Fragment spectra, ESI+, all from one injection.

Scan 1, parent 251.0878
peak 55.054 / 18 [C4H7+], peak 67.054 / 15 [C5H7+], peak 95.049 / 67 [C6H7O+], peak 119.085 / 12 [C9H11+], peak 123.044 / 42 [C7H7O2+], peak 137.096 / 14 [C9H13O+], peak 147.080 / 15 [C10H11O+], peak 149.096 / 15 [C10H13O+], peak 159.080 / 14 [C11H11O+ loss of H5NaO4], peak 165.091 / 42 [C10H13O2+ loss of CH3NaO3], peak 177.090 / 61 [C11H13O2+ loss of H3NaO3], peak 201.055 / 22, peak 205.085 / 100, peak 210.061 / 44, peak 219.066 / 19, peak 233.116 / 17, peak 237.020 / 40, peak 251.090 / 50 [C11H16NaO5+ precursor]
Annotation: Ion formula C11H16NaO5+; adduct and structure open. Another ion of the same compound would help confirm this. RT = 175 s

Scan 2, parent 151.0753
peak 55.018 / 4 [C3H3O+ loss of C6H8O], peak 67.054 / 9 [C5H7+ loss of C4H4O2], peak 79.054 / 11 [C6H7+ loss of C3H4O2], peak 81.070 / 13 [C6H9+ loss of C3H2O2], peak 91.054 / 9 [C7H7+ loss of C2H4O2], peak 93.070 / 6 [C7H9+ loss of C2H2O2], peak 95.049 / 18 [C6H7O+ loss of C3H4O], peak 95.085 / 20 [C7H11+ loss of C2O2], peak 105.070 / 50 [C8H9+ loss of CH2O2], peak 106.065 / 11, peak 107.085 / 6 [C8H11+ loss of CO2], peak 109.064 / 22 [C7H9O+ loss of C2H2O], peak 110.060 / 89, peak 122.096 / 4, peak 123.044 / 12 [C7H7O2+ loss of C2H4], peak 123.080 / 28 [C8H11O+ loss of CO], peak 133.064 / 23 [C9H9O+ loss of H2O], peak 151.075 / 100 [C9H11O2+ precursor]
Annotation: Ion formula C9H11O2+; adduct and structure open. RT = 170 s

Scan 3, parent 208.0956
peak 92.026 / 26 [C6H4O+•], peak 101.060 / 27 [C5H9O2+], peak 107.049 / 24 [C7H7O+], peak 108.044 / 54 [C6H6NO+], peak 120.080 / 56 [C8H10N+ loss of C3H4O3], peak 124.073 / 20, peak 137.059 / 35 [C8H9O2+ loss of C3H5NO], peak 148.075 / 20 [C9H10NO+ loss of C2H4O2], peak 149.023 / 35 [C8H5O3+ loss of C3H9N], peak 149.059 / 21 [C9H9O2+ loss of C2H5NO], peak 151.039 / 23 [C8H7O3+ loss of C3H7N], peak 153.138 / 33, peak 162.090 / 20 [C10H12NO+ loss of CH2O2], peak 166.086 / 18 [C9H12NO2+ loss of C2H2O], peak 167.070 / 22 [C9H11O3+ loss of C2H3N], peak 180.101 / 23 [C10H14NO2+ loss of CO], peak 191.069 / 20 [C11H11O3+ loss of NH3], peak 208.095 / 100 [C11H14NO3+ precursor]
Annotation: Ion formula C11H14NO3+; adduct and structure open. This scan alone may not settle the call. RT = 157 s

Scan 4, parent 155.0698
peak 58.065 / 2, peak 67.054 / 7 [C5H7+ loss of C3H4O3], peak 72.937 / 2, peak 79.054 / 2 [C6H7+ loss of C2H4O3], peak 81.070 / 13 [C6H9+ loss of C2H2O3], peak 95.049 / 7 [C6H7O+ loss of C2H4O2], peak 95.085 / 3, peak 109.028 / 8 [C6H5O2+ loss of C2H6O], peak 109.065 / 11 [C7H9O+ loss of CH2O2], peak 109.101 / 4, peak 111.044 / 3 [C6H7O2+ loss of C2H4O], peak 113.963 / 5, peak 127.039 / 12 [C6H7O3+ loss of C2H4], peak 128.107 / 2, peak 131.974 / 3, peak 137.023 / 17, peak 137.059 / 16 [C8H9O2+ loss of H2O], peak 155.070 / 100 [C8H11O3+ precursor]
Annotation: C8H11O3+; most likely C8H10O3 as [M+H]+. No structure assigned. RT = 164 s

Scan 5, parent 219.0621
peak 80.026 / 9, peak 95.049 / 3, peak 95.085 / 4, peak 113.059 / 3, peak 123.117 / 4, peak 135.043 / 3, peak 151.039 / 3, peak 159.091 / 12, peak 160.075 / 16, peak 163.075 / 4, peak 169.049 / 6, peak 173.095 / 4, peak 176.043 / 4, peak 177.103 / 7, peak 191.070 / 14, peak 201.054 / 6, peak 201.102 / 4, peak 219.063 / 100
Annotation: Ion formula probably C10H12NaO4+. RT = 156 s

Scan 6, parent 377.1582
peak 81.070 / 4, peak 93.070 / 7 [C7H9+], peak 109.065 / 6 [C7H9O+], peak 121.064 / 8 [C8H9O+], peak 135.080 / 6 [C9H11O+], peak 137.059 / 12 [C8H9O2+], peak 139.075 / 5 [C8H11O2+], peak 163.075 / 8 [C10H11O2+], peak 181.085 / 100 [C10H13O3+], peak 182.089 / 6, peak 197.080 / 69 [C10H13O4+], peak 198.083 / 4, peak 243.087 / 5
Annotation: C20H25O7+; most likely C20H24O7 as [M+H]+. No structure assigned. RT = 161 s

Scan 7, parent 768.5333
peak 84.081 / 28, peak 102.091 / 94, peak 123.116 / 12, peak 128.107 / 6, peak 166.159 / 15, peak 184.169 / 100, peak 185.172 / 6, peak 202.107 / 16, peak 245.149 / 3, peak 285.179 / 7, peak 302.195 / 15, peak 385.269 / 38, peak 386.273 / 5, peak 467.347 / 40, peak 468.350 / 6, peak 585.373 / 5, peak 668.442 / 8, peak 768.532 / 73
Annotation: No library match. Formula: undetermined. By mass alone: 166.159 C11H20N+, 128.107 C7H14NO+, 123.116 C9H15+, 102.091 C5H12NO+, 84.081 C5H10N+. Commonly read as 84.081 (lysine or pipecolate immonium), though other structures fit. RT = 157 s

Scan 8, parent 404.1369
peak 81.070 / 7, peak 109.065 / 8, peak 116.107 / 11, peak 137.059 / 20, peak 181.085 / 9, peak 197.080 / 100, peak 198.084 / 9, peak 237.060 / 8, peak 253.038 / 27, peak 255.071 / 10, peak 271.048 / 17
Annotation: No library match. Formula candidates: C17H26NO8S+ (score 0.10, explains 92%). By mass alone: 137.059 C8H9O2+, 116.107 C6H14NO+, 109.065 C7H9O+, 81.070 C6H9+. RT = 161 s

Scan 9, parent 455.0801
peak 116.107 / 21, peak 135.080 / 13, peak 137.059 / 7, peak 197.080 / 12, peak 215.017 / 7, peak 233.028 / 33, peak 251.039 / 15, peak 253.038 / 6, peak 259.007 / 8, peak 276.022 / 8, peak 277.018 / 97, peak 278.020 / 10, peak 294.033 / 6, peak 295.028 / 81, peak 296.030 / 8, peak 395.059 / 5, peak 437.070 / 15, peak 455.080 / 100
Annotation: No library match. Formula candidates: C13H20N4O12P+ (score 0.20, explains 97%). Neutral losses: H2O to 437.070. By mass alone: 137.059 C8H9O2+, 135.080 C9H11O+, 116.107 C6H14NO+. RT = 159 s

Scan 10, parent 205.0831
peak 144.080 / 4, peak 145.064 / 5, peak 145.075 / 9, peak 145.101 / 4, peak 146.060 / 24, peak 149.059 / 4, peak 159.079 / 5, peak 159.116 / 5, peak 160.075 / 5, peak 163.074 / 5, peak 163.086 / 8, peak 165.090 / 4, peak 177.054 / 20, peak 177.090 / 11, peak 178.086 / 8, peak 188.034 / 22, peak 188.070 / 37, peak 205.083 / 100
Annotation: Ion formula probably C10H14NaO3+. This scan alone may not settle the call. RT = 172 s

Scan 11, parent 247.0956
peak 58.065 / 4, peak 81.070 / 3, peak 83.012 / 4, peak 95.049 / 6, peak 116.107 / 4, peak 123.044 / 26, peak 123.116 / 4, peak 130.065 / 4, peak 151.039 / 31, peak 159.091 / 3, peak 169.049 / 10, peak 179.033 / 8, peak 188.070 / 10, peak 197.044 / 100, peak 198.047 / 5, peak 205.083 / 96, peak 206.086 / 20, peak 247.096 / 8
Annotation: Ion formula C14H15O4+; adduct and structure open. Possibly formed in the source. Much of the strong signal is not assigned to this ion. RT = 173 s

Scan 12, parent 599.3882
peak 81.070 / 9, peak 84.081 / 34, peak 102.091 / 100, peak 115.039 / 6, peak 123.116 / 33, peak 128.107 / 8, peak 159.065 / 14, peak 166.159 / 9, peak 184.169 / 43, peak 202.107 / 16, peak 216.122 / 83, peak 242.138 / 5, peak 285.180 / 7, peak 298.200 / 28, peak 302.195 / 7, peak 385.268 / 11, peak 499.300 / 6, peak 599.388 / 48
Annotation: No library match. Formula candidates: C31H55N2O9+ (score 0.66, explains 97%). Assuming C31H55N2O9+: assigned ions: 499.300 C25H43N2O8+, 385.268 C20H37N2O5+, 302.195 C15H28NO5+, 298.200 C16H28NO4+, 285.180 C14H25N2O4+, 242.138 C12H20NO4+, 216.122 C10H18NO4+, 202.107 C9H16NO4+, 184.169 C11H22NO+, 166.159 C11H20N+, 159.065 C7H11O4+, 128.107 C7H14NO+, 123.116 C9H15+, 115.039 C5H7O3+, 102.091 C5H12NO+, 84.081 C5H10N+, 81.070 C6H9+. RT = 173 s

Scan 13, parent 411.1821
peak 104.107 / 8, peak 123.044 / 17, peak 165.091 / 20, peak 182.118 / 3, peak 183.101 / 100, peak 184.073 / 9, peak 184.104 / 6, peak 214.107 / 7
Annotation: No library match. Formula: undetermined. By mass alone: 123.044 C7H7O2+, 104.107 C5H14NO+. RT = 178 s

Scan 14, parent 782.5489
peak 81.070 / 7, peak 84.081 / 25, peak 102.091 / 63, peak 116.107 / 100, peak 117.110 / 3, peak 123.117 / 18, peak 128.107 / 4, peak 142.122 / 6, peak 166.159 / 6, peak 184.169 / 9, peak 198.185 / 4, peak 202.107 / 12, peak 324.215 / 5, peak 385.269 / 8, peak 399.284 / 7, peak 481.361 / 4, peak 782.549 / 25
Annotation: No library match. Formula: undetermined. By mass alone: 166.159 C11H20N+, 142.122 C8H16NO+, 123.117 C9H15+, 116.107 C6H14NO+, 102.091 C5H12NO+, 84.081 C5H10N+, 81.070 C6H9+. Commonly read as 84.081 (lysine or pipecolate immonium), though other structures fit. RT = 173 s

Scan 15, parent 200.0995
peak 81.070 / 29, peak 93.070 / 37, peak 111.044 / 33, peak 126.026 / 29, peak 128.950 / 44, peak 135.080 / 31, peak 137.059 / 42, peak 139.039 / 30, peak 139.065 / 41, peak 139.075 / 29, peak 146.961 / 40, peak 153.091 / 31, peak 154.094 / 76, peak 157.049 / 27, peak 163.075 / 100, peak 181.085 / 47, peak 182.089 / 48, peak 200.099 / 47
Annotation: C10H15O4+; most likely C10H14O4 as [M+H]+. No structure assigned. What was isolated is the M+1 isotope of that ion. RT = 179 s

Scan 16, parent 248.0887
peak 67.054 / 8 [C5H7+], peak 83.012 / 5 [C4H3O2+], peak 95.049 / 24 [C6H7O+], peak 106.086 / 9 [C4H12NO2+], peak 123.044 / 28 [C7H7O2+], peak 146.060 / 10 [C9H8NO+], peak 151.039 / 30 [C8H7O3+ loss of C3H8NNaO], peak 159.091 / 12, peak 169.049 / 9 [C8H9O4+ loss of C3H6NNa], peak 179.033 / 7 [C9H7O4+ loss of C2H8NNa], peak 181.049 / 7 [C9H9O4+ loss of C2H6NNa], peak 185.071 / 5, peak 188.070 / 40 [C11H10NO2+ loss of H5NaO2], peak 197.044 / 100, peak 198.047 / 15, peak 206.086 / 7, peak 231.075 / 4, peak 248.089 / 68 [C11H15NNaO4+ precursor]
Annotation: C11H15NNaO4+; most likely C11H15NO4 as [M+Na]+. No structure assigned. RT = 171 s

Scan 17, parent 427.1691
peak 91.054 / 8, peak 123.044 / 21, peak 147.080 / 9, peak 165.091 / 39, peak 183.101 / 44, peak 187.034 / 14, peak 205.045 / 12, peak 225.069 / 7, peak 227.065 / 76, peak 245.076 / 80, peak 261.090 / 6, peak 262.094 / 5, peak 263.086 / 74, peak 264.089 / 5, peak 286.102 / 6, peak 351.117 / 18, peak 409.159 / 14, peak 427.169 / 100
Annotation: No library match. Formula candidates: C19H27N2O9+ (score 0.51, explains 92%). The first would be C19H26N2O9 as [M+H]+. Assuming C19H27N2O9+: fragments: 409.159 C19H25N2O8+, 351.117 C16H19N2O7+, 263.086 C9H15N2O7+, 261.090 C18H13O2+, 245.076 C9H13N2O6+, 227.065 C9H11N2O5+, 205.045 C6H9N2O6+, 187.034 C6H7N2O5+, 183.101 C10H15O3+, 165.091 C10H13O2+, 147.080 C10H11O+, 123.044 C7H7O2+, 91.054 C7H7+. Neutral losses: H2O to 409.159. RT = 175 s

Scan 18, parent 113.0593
peak 57.034 / 2, peak 67.054 / 10 [C5H7+ loss of CH2O2], peak 68.049 / 7, peak 69.033 / 65 [C4H5O+ loss of C2H4O], peak 69.070 / 4 [C5H9+ loss of CO2], peak 70.029 / 7, peak 70.065 / 2, peak 71.049 / 6 [C4H7O+ loss of C2H2O], peak 79.054 / 5, peak 85.065 / 3 [C5H9O+ loss of CO], peak 95.049 / 7 [C6H7O+ loss of H2O], peak 96.008 / 4, peak 96.080 / 12, peak 113.059 / 100 [C6H9O2+ precursor]
Annotation: [M+H-H2O]+ of C6H10O3; best candidate, uncertain: (Hydroxyethyl)methacrylate, C=C(C)C(=O)OCCO. RT = 170 s.
Candidates for C6H10O3 [M+H-H2O]+, with the chance of each: (Hydroxyethyl)methacrylate, C=C(C)C(=O)OCCO: 66%; not listed: 34%

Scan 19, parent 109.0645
peak 53.039 / 24 [C4H5+ loss of C3H4O], peak 55.054 / 4 [C4H7+ loss of C3H2O], peak 65.039 / 4 [C5H5+ loss of C2H4O], peak 67.054 / 67 [C5H7+ loss of C2H2O], peak 77.998 / 8, peak 79.054 / 27 [C6H7+ loss of CH2O], peak 80.049 / 6, peak 81.033 / 10 [C5H5O+ loss of C2H4], peak 81.070 / 55 [C6H9+ loss of CO], peak 82.065 / 4, peak 86.006 / 8, peak 87.004 / 94, peak 91.054 / 10 [C7H7+ loss of H2O], peak 92.049 / 9, peak 94.041 / 3, peak 96.009 / 13, peak 107.085 / 3, peak 109.065 / 100 [C7H9O+ precursor]
Annotation: Ion formula C7H9O+; adduct and structure open. RT = 178 s

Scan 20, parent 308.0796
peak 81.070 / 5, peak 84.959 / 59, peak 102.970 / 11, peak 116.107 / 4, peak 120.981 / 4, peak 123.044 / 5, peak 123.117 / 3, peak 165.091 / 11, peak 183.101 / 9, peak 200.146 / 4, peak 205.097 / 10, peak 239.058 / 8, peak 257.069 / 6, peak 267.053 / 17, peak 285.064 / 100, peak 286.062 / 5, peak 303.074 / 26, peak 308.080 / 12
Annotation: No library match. Formula: undetermined. By mass alone: 165.091 C10H13O2+, 123.044 C7H7O2+, 81.070 C6H9+. RT = 179 s

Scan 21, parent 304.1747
peak 81.070 / 5 [C6H9+], peak 102.091 / 10, peak 113.059 / 100 [C6H9O2+], peak 123.116 / 8 [C9H15+], peak 143.094 / 4, peak 163.072 / 22, peak 165.090 / 4 [C10H13O2+], peak 181.083 / 5, peak 183.101 / 9 [C10H15O3+], peak 193.138 / 5, peak 195.099 / 9, peak 202.107 / 6 [C9H16NO4+], peak 204.997 / 12, peak 219.065 / 5, peak 221.044 / 4, peak 223.007 / 11, peak 239.125 / 6, peak 263.038 / 5
Annotation: [M+NH4]+ of C14H22O6; best candidate, uncertain: C=C(C)C(=O)OCCOCCOCCOC(=O)C(=C)C. RT = 179 s.
Candidates for C14H22O6 [M+NH4]+, with the chance of each: C=C(C)C(=O)OCCOCCOCCOC(=O)C(=C)C: 55%; C=C(C)C(=O)OCCOC(C)OCCOC(=O)C(=C)C: 3%; not listed: 42%

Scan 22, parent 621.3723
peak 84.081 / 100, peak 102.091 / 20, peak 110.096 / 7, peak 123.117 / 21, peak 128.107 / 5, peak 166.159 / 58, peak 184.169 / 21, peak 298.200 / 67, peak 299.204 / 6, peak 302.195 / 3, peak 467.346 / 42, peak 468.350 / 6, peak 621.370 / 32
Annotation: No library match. Formula: undetermined. By mass alone: 166.159 C11H20N+, 123.117 C9H15+, 110.096 C7H12N+, 102.091 C5H12NO+, 84.081 C5H10N+. Commonly read as 84.081 (lysine or pipecolate immonium), though other structures fit. RT = 176 s

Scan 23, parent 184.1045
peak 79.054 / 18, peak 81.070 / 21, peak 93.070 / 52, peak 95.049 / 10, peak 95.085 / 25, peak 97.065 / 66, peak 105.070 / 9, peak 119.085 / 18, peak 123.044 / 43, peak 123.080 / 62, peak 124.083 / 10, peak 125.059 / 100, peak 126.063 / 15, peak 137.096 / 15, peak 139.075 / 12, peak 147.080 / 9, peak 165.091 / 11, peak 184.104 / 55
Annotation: C10H15O3+; most likely C10H14O3 as [M+H]+. No structure assigned. What was isolated is the M+1 isotope of that ion. RT = 155 s

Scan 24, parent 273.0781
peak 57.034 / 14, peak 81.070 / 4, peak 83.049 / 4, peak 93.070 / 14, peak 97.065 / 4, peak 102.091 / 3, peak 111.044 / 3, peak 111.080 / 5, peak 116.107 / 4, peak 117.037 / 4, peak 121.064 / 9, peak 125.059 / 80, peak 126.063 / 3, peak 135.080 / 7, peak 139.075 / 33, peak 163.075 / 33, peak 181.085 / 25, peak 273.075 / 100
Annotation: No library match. Formula candidates: C12H17O5S+ (score 0.54, explains 91%); C14H14N2O2P+ (score 0.45, explains 78%). The first would be C12H16O5S as [M+H]+. Assuming C12H17O5S+: fragments: 181.085 C10H13O3+, 163.075 C10H11O2+, 139.075 C8H11O2+, 135.080 C9H11O+, 125.059 C7H9O2+, 121.064 C8H9O+, 117.037 C5H9OS+, 111.080 C7H11O+, 97.065 C6H9O+, 93.070 C7H9+, 83.049 C5H7O+, 81.070 C6H9+, 57.034 C3H5O+. RT = 165 s

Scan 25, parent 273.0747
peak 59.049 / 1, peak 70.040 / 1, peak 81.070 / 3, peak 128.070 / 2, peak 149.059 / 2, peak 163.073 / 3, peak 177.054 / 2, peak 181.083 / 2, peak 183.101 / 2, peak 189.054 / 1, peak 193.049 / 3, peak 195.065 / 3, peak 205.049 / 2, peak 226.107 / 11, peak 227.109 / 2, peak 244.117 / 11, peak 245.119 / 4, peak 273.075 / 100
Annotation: Ion formula probably C15H13O5+. This scan alone may not settle the call. RT = 177 s

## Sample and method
Sample origin: Alternaria
Mass spectrometer: Q Exactive
Study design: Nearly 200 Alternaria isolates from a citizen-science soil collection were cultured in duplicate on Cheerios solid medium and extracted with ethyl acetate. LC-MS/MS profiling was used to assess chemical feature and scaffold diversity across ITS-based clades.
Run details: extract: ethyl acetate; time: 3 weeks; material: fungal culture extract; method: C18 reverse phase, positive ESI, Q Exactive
Study: Chemical and Genetic Fungal Diversity
Keywords: LCMS, ALTERNARIA
